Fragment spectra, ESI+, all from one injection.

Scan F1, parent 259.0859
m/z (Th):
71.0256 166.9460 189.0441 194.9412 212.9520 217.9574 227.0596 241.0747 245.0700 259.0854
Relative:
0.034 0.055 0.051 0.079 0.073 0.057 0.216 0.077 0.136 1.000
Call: Losses from the precursor: H2O to 241.0747, CH4O to 227.0596. Formula: undetermined. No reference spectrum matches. RT 218 s.

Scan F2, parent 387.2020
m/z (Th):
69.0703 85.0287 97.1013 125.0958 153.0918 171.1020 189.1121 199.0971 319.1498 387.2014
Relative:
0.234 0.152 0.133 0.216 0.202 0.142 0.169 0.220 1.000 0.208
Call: Small ions: 171.1020 C9H15O3+, 153.0918 C9H13O2+, 97.1013 C7H13+, 85.0287 C4H5O2+, 69.0703 C5H9+. Formula: undetermined. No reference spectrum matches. RT 228 s.

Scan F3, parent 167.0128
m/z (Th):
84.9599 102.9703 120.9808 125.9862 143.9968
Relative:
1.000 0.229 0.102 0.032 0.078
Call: Reads as inorganic or metal-containing ion. Estimated probability 0.80. RT 234 s.

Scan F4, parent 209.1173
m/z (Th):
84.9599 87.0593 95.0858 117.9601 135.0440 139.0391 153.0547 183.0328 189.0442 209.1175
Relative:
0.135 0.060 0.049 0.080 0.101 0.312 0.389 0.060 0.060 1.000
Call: Best ion formula, uncertain: C12H17O3+. This spectrum alone may not be enough to confirm it. Estimated probability 0.84. RT 234 s.
Fragment ions: m/z 95.0858 C7H11+ (C5H6O3 lost); m/z 135.0440 C8H7O2+ (C4H10O lost); m/z 139.0391 C7H7O3+ (C5H10 lost); m/z 153.0547 C8H9O3+ (C4H8 lost); m/z 209.1175 C12H17O3+ (precursor)

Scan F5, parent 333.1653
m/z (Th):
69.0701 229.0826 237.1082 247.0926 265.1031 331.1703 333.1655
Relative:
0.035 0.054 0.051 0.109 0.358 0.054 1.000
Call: Losses from the precursor: C5H8 to 265.1031. Small ions: 69.0701 C5H9+. Formula: undetermined. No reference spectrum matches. RT 246 s.

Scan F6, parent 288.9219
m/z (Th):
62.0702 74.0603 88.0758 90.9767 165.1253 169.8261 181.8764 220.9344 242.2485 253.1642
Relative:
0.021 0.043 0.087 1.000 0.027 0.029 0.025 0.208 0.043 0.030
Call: Reads as inorganic or metal-containing ion. Estimated probability 0.80. RT 255 s.

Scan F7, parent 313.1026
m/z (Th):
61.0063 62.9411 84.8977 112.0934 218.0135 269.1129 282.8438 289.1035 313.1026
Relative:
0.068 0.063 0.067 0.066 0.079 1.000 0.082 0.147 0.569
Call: Losses from the precursor: CO2 to 269.1129. Tentative formulas, best first: C13H17N2O7+, score 0.14. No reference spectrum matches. RT 268 s.

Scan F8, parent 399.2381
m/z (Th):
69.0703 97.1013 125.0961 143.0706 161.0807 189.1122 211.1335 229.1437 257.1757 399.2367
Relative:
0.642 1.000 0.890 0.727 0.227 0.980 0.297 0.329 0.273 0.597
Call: Tentative formulas, best first: C21H35O7+, score 0.84. If C21H35O7+: main product ions: 257.1757 C14H25O4+, 229.1437 C12H21O4+, 211.1335 C12H19O3+, 189.1122 C9H17O4+, 161.0807 C7H13O4+, 143.0706 C7H11O3+, 125.0961 C8H13O+, 97.1013 C7H13+, 69.0703 C5H9+. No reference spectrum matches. RT 270 s.

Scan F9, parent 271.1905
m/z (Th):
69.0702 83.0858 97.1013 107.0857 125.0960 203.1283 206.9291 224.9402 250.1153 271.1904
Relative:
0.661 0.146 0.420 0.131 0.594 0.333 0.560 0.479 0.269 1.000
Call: Best ion formula, uncertain: C15H27O4+. Estimated probability 0.83. RT 271 s.
Fragment ions: m/z 69.0702 C5H9+; m/z 83.0858 C6H11+ (C9H16O4 lost); m/z 97.1013 C7H13+ (C8H14O4 lost); m/z 107.0857 C8H11+ (C7H16O4 lost); m/z 125.0960 C8H13O+ (C7H14O3 lost); m/z 203.1283 C10H19O4+ (C5H8 lost); m/z 271.1904 C15H27O4+ (precursor)

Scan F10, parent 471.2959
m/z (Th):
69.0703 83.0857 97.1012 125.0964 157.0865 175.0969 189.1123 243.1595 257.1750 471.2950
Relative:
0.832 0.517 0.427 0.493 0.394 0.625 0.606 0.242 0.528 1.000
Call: Best ion formula, uncertain: C25H43O8+. Estimated probability 0.86. RT 292 s.
Fragment ions: m/z 69.0703 C5H9+; m/z 83.0857 C6H11+; m/z 97.1012 C7H13+; m/z 125.0964 C8H13O+; m/z 157.0865 C8H13O3+; m/z 175.0969 C8H15O4+; m/z 189.1123 C9H17O4+; m/z 243.1595 C13H23O4+; m/z 257.1750 C14H25O4+; m/z 471.2950 C25H43O8+ (precursor)

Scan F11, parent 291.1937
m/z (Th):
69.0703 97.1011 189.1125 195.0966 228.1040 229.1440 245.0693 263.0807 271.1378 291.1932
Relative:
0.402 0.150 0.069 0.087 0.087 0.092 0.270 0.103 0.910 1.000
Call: Small ions: 97.1011 C7H13+, 69.0703 C5H9+. Formula: undetermined. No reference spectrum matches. RT 302 s.

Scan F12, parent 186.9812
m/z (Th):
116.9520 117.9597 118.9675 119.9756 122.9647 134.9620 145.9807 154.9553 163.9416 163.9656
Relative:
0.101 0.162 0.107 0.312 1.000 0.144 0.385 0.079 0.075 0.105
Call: Reads as inorganic or metal-containing ion. Estimated probability 0.80. RT 372 s.

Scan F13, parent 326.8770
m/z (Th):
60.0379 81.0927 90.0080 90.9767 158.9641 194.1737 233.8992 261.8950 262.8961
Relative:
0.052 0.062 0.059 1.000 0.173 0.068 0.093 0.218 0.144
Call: Reads as inorganic or metal-containing ion. Estimated probability 0.80. RT 477 s.

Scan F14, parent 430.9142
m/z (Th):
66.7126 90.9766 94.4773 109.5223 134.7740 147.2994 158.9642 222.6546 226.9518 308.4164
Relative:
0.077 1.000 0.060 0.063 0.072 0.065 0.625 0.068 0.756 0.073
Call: Probably not a sample metabolite as such: salt cluster ion, C6H6O12Na7+. Estimated probability 0.84. RT 573 s.

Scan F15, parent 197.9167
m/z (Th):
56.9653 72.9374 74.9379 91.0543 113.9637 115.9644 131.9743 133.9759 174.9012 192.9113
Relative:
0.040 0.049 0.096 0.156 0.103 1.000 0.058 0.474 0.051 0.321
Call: Reads as inorganic or metal-containing ion. Estimated probability 0.80. RT 616 s.

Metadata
Organism or sample type: Homo sapiens
Acquired on: Q Exactive
Run details: time: day 0 of diet; material: blood serum; treatment: Rox diet; clinical group: rheumatoid arthritis
Project: Pilot Data - Human Rheumatoid arthritis
Tags: blood serum, blood plasma, fecal, human, metabolomics
Accession: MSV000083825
